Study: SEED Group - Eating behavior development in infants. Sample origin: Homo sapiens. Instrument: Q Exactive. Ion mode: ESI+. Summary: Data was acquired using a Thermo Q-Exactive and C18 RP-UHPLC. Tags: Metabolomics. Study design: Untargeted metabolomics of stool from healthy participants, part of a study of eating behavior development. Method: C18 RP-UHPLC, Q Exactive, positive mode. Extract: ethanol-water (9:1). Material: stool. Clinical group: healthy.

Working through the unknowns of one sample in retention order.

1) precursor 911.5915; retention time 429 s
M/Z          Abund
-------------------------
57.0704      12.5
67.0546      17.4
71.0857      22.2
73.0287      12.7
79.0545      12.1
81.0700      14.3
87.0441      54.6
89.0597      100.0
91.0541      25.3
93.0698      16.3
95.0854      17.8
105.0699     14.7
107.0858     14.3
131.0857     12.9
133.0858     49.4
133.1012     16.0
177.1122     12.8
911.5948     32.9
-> Likely CCCCCCCCCCCCCC(=O)OCCOCCOCCOCCOCCOCCOCCOCCOCCOCCOCCOCCOCCOCCOCCO or a close isomer (C44H88O17, [M+Na]+). Class: Fatty Acyls. Another ion of the same compound would help confirm this.
Assigned peaks: m/z 57.0704 C4H9+; m/z 67.0546 C5H7+; m/z 71.0857 C5H11+; m/z 73.0287 C3H5O2+; m/z 79.0545 C6H7+; m/z 81.0700 C6H9+; m/z 87.0441 C4H7O2+; m/z 89.0597 C4H9O2+; m/z 91.0541 C7H7+; m/z 93.0698 C7H9+; m/z 95.0854 C7H11+; m/z 105.0699 C8H9+; m/z 107.0858 C8H11+; m/z 131.0857 C10H11+; m/z 177.1122 C8H17O4+; m/z 911.5948 C44H88NaO17+ precursor

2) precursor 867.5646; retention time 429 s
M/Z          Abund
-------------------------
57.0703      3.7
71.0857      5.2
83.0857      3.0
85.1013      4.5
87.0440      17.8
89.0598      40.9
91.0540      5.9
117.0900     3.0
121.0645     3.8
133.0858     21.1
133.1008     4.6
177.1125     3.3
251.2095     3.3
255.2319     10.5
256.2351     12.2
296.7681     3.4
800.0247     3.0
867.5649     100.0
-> Tentatively CCCCCCCCCCCCCC(=O)OCCOCCOCCOCCOCCOCCOCCOCCOCCOCCOCCOCCOCCOCCO or a related isomer (C42H84O16, [M+Na]+). Another ion of the same compound would help confirm this.
Assigned peaks: m/z 57.0703 C4H9+; m/z 71.0857 C5H11+; m/z 83.0857 C6H11+; m/z 85.1013 C6H13+; m/z 87.0440 C4H7O2+; m/z 89.0598 C4H9O2+; m/z 91.0540 C7H7+; m/z 117.0900 C6H13O2+; m/z 121.0645 C8H9O+; m/z 177.1125 C8H17O4+; m/z 255.2319 C16H31O2+; m/z 867.5649 C42H84NaO16+ precursor

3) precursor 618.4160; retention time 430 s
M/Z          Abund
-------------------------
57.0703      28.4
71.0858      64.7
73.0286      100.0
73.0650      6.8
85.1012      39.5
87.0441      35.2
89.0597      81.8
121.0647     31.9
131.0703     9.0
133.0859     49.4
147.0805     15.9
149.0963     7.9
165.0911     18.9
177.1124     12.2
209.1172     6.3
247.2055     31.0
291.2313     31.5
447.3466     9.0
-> Fragments with one fitting formula: 165.0911 C10H13O2+, 149.0963 C10H13O+, 131.0703 C6H11O3+, 121.0647 C8H9O+, 89.0597 C4H9O2+, 87.0441 C4H7O2+, 85.1012 C6H13+, 73.0650 C4H9O+, 73.0286 C3H5O2+, 71.0858 C5H11+, 57.0703 C4H9+. Often a marker: 89.0597 (polyethylene glycol unit); isomers are possible.

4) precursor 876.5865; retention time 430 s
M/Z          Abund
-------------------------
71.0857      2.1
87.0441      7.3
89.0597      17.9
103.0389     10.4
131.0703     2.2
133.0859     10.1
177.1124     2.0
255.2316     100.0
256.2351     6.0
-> Fragments with one fitting formula: 103.0389 C4H7O3+, 89.0597 C4H9O2+, 87.0441 C4H7O2+. Often a marker: 89.0597 (polyethylene glycol unit); isomers are possible.

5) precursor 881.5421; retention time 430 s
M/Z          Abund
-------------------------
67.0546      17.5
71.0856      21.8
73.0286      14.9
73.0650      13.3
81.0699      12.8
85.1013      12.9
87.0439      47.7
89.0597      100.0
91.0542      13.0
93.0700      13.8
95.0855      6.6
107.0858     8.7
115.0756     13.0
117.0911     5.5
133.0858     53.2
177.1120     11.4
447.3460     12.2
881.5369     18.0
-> Fragments with one fitting formula: 117.0911 C6H13O2+, 115.0756 C6H11O2+, 107.0858 C8H11+, 95.0855 C7H11+, 93.0700 C7H9+, 91.0542 C7H7+, 89.0597 C4H9O2+, 87.0439 C4H7O2+, 85.1013 C6H13+, 81.0699 C6H9+, 73.0650 C4H9O+, 73.0286 C3H5O2+, 71.0856 C5H11+, 67.0546 C5H7+. Often a marker: 89.0597 (polyethylene glycol unit); isomers are possible.

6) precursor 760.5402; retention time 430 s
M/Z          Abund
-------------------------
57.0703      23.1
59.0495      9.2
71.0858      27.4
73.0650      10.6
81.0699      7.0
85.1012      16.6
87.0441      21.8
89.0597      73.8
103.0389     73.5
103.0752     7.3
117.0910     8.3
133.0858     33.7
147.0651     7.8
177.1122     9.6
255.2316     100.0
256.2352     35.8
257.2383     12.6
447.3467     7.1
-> Ion C37H78NO14+, likely [M+NH4]+ of C37H74O14; structure open. Class: Carboxylic acids and derivatives. This scan alone may not settle the call.
Chance of each structure for C37H74O14 [M+NH4]+: CCCCCCCCCCCCCOCCOCCOCCOCCOCCOCCOCCOCCOCCOCCOCCOCC(=O)O 46%; other 54%
Assigned peaks: m/z 57.0703 C4H9+; m/z 59.0495 C3H7O+; m/z 71.0858 C5H11+; m/z 73.0650 C4H9O+; m/z 81.0699 C6H9+; m/z 85.1012 C6H13+; m/z 87.0441 C4H7O2+; m/z 89.0597 C4H9O2+; m/z 103.0389 C4H7O3+; m/z 103.0752 C5H11O2+; m/z 117.0910 C6H13O2+; m/z 147.0651 C6H11O4+; m/z 177.1122 C8H17O4+; m/z 255.2316 C16H31O2+

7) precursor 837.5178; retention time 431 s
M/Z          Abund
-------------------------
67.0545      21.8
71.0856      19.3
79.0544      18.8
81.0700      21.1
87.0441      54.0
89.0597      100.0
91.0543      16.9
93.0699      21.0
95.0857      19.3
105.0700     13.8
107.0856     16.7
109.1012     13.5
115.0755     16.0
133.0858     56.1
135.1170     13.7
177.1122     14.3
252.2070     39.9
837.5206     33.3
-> Ion C40H78NaO16+, likely [M+Na]+ of C40H78O16; structure open. Another ion of the same compound would help confirm this.
Assigned peaks: m/z 67.0545 C5H7+; m/z 71.0856 C5H11+; m/z 79.0544 C6H7+; m/z 81.0700 C6H9+; m/z 87.0441 C4H7O2+; m/z 89.0597 C4H9O2+; m/z 91.0543 C7H7+; m/z 93.0699 C7H9+; m/z 95.0857 C7H11+; m/z 105.0700 C8H9+; m/z 107.0856 C8H11+; m/z 109.1012 C8H13+; m/z 115.0755 C6H11O2+; m/z 135.1170 C10H15+; m/z 177.1122 C8H17O4+; m/z 837.5206 C40H78NaO16+ precursor

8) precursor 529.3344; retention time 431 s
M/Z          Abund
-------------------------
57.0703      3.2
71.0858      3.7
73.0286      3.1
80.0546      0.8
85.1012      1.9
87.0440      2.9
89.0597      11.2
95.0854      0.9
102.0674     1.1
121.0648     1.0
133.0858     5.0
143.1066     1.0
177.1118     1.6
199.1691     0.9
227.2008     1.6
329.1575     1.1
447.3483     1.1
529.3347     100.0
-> Ion C26H50NaO9+, likely [M+Na]+ of C26H50O9; structure open.
Chance of each structure for C26H50O9 [M+Na]+: CCCCCCCCCCCC(=O)OCCOCC(OCCO)C1OCC(OCC)C1OCCO (in silico) 11%; CCCCCCCCCCCC(=O)OCCOCCOCCOCCOCCOCCOC(C)=O 3%; CCCCCCCCCCCC(=O)OCC(COCC(O)COCC(O)CO)OC(=O)CCCC 3%; other 83%
Assigned peaks: m/z 57.0703 C4H9+; m/z 71.0858 C5H11+; m/z 73.0286 C3H5O2+; m/z 85.1012 C6H13+; m/z 87.0440 C4H7O2+; m/z 89.0597 C4H9O2+; m/z 95.0854 C7H11+; m/z 121.0648 C8H9O+; m/z 143.1066 C8H15O2+; m/z 177.1118 C8H17O4+; m/z 199.1691 C12H23O2+; m/z 227.2008 C14H27O2+; m/z 329.1575 C14H26NaO7+; m/z 529.3347 C26H50NaO9+ precursor
